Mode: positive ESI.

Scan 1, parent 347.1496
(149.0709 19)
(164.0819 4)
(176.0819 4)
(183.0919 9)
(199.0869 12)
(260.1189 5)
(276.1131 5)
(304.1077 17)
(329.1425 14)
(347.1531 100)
Ion C20H19N4O2+, likely [M+H]+ of C20H18N4O2; structure open. tR 2.5 min.
Peaks:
  149.0709: C8H9N2O+
  164.0819: C8H10N3O+
  176.0819: C9H10N3O+
  183.0919: C12H11N2+
  199.0869: C12H11N2O+
  260.1189: C17H14N3+ loss of C3H5NO2
  276.1131: C17H14N3O+ loss of C3H5NO
  304.1077: C18H14N3O2+ loss of C2H5N
  347.1531: precursor

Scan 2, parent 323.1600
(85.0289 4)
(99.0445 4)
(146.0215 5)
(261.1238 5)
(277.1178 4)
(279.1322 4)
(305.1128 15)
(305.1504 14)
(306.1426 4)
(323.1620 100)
Mass differences fit H2O to 305.1504. Fragments with one fitting formula: 99.0445 C5H7O2+, 85.0289 C4H5O2+. tR 2.5 min.

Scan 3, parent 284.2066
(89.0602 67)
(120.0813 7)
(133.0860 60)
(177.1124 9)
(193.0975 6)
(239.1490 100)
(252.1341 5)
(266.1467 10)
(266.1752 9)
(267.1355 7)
Ion C12H30NO6+, likely [M+NH4]+ of C12H26O6; structure open. Class: Organooxygen compounds. tR 2.5 min.
Possible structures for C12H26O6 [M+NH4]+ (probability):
  3,6,9,12,15-Pentaoxaheptadecan-1-ol, CCOCCOCCOCCOCCOCCO, p=0.43
  not listed, p=0.57
Peaks:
  89.0602: C4H9O2+
  239.1490: C10H23O6+ loss of C2H7N

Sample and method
Source given for the study: environmental samples
Instrument: Q Exactive
Preparation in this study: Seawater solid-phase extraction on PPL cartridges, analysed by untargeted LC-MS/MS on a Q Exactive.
Material: coastal sea water DOM
Extract: PPL solid-phase extraction
Title: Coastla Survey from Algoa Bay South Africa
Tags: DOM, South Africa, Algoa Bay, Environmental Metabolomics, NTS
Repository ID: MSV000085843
